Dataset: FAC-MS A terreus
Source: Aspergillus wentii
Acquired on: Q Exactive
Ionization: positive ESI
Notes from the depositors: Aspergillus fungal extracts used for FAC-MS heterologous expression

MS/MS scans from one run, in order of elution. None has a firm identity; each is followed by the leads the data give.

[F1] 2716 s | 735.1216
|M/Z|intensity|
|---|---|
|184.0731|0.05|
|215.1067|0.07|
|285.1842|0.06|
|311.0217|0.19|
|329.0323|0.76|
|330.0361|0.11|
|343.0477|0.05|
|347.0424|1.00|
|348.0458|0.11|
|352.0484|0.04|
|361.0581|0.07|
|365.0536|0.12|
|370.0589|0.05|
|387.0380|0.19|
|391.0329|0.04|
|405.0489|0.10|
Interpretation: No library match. No confident formula.

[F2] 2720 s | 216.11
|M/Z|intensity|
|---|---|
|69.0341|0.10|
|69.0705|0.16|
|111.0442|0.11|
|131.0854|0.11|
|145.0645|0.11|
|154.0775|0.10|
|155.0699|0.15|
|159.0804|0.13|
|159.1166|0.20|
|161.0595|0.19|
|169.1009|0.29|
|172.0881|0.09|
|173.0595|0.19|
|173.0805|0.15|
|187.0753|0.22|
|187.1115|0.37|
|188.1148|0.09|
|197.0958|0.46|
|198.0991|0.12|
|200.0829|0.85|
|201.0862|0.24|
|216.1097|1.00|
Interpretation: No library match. No confident formula. Low-mass fragments fit 173.0805 C8H13O4+, 155.0699 C8H11O3+.

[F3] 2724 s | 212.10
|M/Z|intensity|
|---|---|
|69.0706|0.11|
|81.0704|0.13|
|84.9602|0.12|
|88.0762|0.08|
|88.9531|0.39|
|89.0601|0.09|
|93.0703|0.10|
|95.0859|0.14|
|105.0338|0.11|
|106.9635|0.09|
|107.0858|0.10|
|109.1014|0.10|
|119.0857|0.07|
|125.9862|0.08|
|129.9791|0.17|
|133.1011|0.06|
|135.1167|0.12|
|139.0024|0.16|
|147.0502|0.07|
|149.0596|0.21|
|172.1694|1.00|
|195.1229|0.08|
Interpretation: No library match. No confident formula.
